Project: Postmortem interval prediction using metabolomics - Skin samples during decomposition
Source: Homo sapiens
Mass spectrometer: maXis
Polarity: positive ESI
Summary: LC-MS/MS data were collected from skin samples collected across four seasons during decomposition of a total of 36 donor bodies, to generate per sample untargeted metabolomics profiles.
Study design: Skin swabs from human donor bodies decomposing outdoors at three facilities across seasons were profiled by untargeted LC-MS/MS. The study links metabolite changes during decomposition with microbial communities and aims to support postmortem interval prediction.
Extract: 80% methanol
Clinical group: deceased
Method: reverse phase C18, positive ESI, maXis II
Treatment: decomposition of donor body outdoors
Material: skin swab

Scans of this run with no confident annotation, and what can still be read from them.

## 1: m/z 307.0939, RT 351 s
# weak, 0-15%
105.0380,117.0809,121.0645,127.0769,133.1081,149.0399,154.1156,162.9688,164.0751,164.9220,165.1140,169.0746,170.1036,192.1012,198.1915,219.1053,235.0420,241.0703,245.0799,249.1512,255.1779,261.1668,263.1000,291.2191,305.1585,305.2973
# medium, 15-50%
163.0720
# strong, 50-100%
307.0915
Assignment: Tentative composition C17H16NaO4+. This scan alone may not settle the call.

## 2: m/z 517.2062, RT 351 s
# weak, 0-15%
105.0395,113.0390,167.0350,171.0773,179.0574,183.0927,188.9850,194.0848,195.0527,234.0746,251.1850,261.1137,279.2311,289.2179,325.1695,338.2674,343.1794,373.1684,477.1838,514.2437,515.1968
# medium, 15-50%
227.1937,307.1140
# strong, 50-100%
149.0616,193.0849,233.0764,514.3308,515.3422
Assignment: Tentative composition C27H33O10+. This scan alone may not settle the call. Much of the strong signal is not assigned to this ion.

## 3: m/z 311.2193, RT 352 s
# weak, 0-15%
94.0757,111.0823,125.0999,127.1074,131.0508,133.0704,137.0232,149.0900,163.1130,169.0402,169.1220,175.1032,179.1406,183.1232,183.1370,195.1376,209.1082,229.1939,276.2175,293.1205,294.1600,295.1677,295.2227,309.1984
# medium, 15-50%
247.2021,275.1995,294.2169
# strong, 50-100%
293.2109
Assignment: Likely formula C18H30O4 ([M+H]+, ion C18H31O4+).
Peak assignments: 169.1220 C10H17O2+; 229.1939 C17H25+ loss of CH6O4; 275.1995 C18H27O2+ loss of 2 H2O; 293.2109 C18H29O3+ loss of H2O

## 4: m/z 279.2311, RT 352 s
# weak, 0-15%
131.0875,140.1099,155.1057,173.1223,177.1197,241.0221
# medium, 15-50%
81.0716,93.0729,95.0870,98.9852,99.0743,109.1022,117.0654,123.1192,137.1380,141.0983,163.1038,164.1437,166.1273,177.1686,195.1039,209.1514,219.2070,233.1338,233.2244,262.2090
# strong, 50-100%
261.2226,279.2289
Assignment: The ion is C18H31O2+. Much of the strong signal is not assigned to this ion.

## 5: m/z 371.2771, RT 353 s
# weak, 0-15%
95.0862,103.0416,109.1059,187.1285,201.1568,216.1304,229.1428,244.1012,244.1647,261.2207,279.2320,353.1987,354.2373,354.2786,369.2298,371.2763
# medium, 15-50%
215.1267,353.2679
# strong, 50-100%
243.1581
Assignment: Tentative composition C21H39O5+. This scan alone may not settle the call.
Peak assignments: 95.0862 C7H11+; 215.1267 C11H19O4+; 229.1428 C12H21O4+; 243.1581 C13H23O4+; 279.2320 C18H31O2+ loss of C3H8O3; 353.2679 C21H37O4+ loss of H2O; 371.2763 precursor

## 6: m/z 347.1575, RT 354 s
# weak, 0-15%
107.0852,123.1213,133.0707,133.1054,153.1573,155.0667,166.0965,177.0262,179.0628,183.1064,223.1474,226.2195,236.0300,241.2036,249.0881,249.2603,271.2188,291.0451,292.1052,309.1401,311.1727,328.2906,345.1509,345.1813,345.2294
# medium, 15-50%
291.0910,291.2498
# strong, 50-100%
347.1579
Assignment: Tentative composition C14H29NaO6P+. Another ion of the same compound would help confirm this.

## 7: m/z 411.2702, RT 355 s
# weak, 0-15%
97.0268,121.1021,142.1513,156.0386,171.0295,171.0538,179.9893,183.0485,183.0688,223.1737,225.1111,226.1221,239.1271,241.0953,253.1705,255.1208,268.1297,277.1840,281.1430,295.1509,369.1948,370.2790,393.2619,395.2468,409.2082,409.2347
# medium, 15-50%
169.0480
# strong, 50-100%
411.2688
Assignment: Neutral losses: H2O to 393.2619. By mass alone: 121.1021 C9H13+. Formula: undetermined. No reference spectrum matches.

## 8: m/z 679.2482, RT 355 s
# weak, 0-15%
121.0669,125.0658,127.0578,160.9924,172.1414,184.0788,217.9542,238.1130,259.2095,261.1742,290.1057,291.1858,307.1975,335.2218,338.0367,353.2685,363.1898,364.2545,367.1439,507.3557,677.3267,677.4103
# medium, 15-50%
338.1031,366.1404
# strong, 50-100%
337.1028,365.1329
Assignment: Formula: undetermined. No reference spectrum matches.

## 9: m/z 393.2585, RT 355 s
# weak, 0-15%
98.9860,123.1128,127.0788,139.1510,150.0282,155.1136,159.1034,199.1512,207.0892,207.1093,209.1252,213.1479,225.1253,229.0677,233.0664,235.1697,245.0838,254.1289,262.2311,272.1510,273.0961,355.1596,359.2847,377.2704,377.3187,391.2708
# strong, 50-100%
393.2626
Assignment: Tentative composition C21H38NaO5+. Another ion of the same compound would help confirm this.

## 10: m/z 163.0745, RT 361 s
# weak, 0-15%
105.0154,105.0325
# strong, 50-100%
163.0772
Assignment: The ion is C10H11O2+. This scan alone may not settle the call.
Possible structures (probability): Benzoylacetone, CC(=O)CC(=O)c1ccccc1 as [M+H]+ 21%; Allyl benzoate, C=CCOC(=O)c1ccccc1 as [M+H]+ 9%; 3-hydroxypropyl benzoate, O=C(OCCCO)c1ccccc1 as [M+H-H2O]+ 8%; none of these 62%
Peak assignments: 105.0325 C7H5O+ loss of C3H6O; 163.0772 precursor

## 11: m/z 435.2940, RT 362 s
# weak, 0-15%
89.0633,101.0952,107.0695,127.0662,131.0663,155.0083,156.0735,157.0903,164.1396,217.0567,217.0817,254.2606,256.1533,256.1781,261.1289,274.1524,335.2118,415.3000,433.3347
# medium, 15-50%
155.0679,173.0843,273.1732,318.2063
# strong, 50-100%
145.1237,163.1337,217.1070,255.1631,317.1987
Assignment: Tentatively Bis[2-(2-butoxyethoxy)ethyl] hexandioate, CCCCOCCOCCOC(=O)CCCCC(=O)OCCOCCOCCCC or a related isomer (C22H42O8, [M+H]+). This scan alone may not settle the call.
Possible structures for C22H42O8 [M+H]+ (probability): Bis[2-(2-butoxyethoxy)ethyl] hexandioate, CCCCOCCOCCOC(=O)CCCCC(=O)OCCOCCOCCCC 17%; CCCCCCCCCCCC(=O)OCC(O)C1OCC(OCCO)C1OCCO 8%; bis[2-(4-ethoxybutoxy)ethyl] hexanedioate, CCOCCCCOCCOC(=O)CCCCC(=O)OCCOCCCCOCC 4%; none of these 71%
Peak assignments: 101.0952 C6H13O+; 107.0695 C4H11O3+; 145.1237 C8H17O2+; 163.1337 C8H19O3+; 217.1070 C10H17O5+; 317.1987 C16H29O6+

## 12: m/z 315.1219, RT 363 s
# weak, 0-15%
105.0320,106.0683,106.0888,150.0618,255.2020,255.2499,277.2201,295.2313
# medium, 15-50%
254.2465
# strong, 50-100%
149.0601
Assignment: Tentatively Diethylene glycol dibenzoate, O=C(OCCOCCOC(=O)c1ccccc1)c1ccccc1 or a related isomer (C18H18O5, [M+H]+).
Possible structures for C18H18O5 [M+H]+ (probability): Diethylene glycol dibenzoate, O=C(OCCOCCOC(=O)c1ccccc1)c1ccccc1 43%; none of these 57%
Peak assignments: 105.0320 C7H5O+; 149.0601 C9H9O2+

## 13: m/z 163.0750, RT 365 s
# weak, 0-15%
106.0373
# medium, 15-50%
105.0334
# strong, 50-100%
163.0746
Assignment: The ion is C10H11O2+.
Possible structures (probability): Allyl benzoate, C=CCOC(=O)c1ccccc1 as [M+H]+ 38%; Benzoylacetone, CC(=O)CC(=O)c1ccccc1 as [M+H]+ 11%; 3-hydroxypropyl benzoate, O=C(OCCCO)c1ccccc1 as [M+H-H2O]+ 6%; none of these 45%
Peak assignments: 105.0334 C7H5O+ loss of C3H6O; 163.0746 precursor

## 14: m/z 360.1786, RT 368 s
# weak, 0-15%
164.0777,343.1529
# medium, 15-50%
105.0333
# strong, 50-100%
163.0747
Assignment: Tentatively Di(propylene glycol) dibenzoate, CC(COCC(C)OC(=O)c1ccccc1)OC(=O)c1ccccc1 (C20H22O5, [M+NH4]+).
Possible structures for C20H22O5 [M+NH4]+ (probability): Di(propylene glycol) dibenzoate, CC(COCC(C)OC(=O)c1ccccc1)OC(=O)c1ccccc1 63%; 2-(2-benzoyloxypropoxy)propyl benzoate, CC(COC(=O)c1ccccc1)OCC(C)OC(=O)c1ccccc1 14%; 2-(1-benzoyloxypropan-2-yloxy)propyl benzoate, CC(COC(=O)c1ccccc1)OC(C)COC(=O)c1ccccc1 6%; 3-(3-benzoyloxypropoxy)propyl benzoate, O=C(OCCCOCCCOC(=O)c1ccccc1)c1ccccc1 4%; none of these 13%
Peak assignments: 105.0333 C7H5O+; 163.0747 C10H11O2+

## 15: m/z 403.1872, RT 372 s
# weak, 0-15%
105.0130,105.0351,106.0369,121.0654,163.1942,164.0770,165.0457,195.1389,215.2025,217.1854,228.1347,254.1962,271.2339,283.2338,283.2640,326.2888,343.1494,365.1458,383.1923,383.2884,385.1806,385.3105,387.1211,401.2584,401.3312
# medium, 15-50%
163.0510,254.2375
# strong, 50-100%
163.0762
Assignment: Tentative composition C21H27N2O6+. This scan alone may not settle the call.
Peak assignments: 105.0351 C7H5O+; 121.0654 C8H9O+; 163.0510 C8H7N2O2+; 163.0762 C10H11O2+; 195.1389 C12H19O2+

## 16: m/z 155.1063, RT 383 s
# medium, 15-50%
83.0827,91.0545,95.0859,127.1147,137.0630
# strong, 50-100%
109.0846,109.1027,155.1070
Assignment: Likely formula C9H14O2 ([M+H]+, ion C9H15O2+).
Peak assignments: 91.0545 C7H7+ loss of C2H8O2; 95.0859 C7H11+ loss of C2H4O2; 109.1027 C8H13+ loss of CH2O2; 155.1070 precursor

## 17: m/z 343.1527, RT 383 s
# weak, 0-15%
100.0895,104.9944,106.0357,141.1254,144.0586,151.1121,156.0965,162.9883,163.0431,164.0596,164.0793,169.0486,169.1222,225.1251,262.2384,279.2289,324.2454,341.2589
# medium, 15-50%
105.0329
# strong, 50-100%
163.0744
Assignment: [M+H]+ of C20H22O5; probably Di(propylene glycol) dibenzoate, CC(COCC(C)OC(=O)c1ccccc1)OC(=O)c1ccccc1 or a near isomer.
Possible structures for C20H22O5 [M+H]+ (probability): Di(propylene glycol) dibenzoate, CC(COCC(C)OC(=O)c1ccccc1)OC(=O)c1ccccc1 35%; 2-(2-benzoyloxypropoxy)propyl benzoate, CC(COC(=O)c1ccccc1)OCC(C)OC(=O)c1ccccc1 12%; 3-(3-benzoyloxypropoxy)propyl benzoate, O=C(OCCCOCCCOC(=O)c1ccccc1)c1ccccc1 10%; 2-(1-benzoyloxypropan-2-yloxy)propyl benzoate, CC(COC(=O)c1ccccc1)OC(C)COC(=O)c1ccccc1 8%; none of these 35%
Peak assignments: 105.0329 C7H5O+; 163.0744 C10H11O2+

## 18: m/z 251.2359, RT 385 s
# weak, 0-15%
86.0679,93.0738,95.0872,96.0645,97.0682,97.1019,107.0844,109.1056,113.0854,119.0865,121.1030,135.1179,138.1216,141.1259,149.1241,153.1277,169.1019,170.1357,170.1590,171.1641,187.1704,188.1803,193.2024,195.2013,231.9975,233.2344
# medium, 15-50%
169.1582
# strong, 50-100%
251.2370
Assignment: The ion is C17H31O+. This scan alone may not settle the call.
Peak assignments: 95.0872 C7H11+; 97.1019 C7H13+; 107.0844 C8H11+; 121.1030 C9H13+; 135.1179 C10H15+; 141.1259 C9H17O+; 153.1277 C10H17O+ loss of C7H14; 169.1582 C11H21O+ loss of C6H10; 251.2370 precursor

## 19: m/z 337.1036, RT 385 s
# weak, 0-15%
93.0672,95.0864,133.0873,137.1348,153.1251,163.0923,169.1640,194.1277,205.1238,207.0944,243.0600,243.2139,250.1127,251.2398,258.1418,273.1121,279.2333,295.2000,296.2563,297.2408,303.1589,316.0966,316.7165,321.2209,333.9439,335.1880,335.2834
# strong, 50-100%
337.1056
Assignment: Tentative composition C18H18NaO5+. Another ion of the same compound would help confirm this.
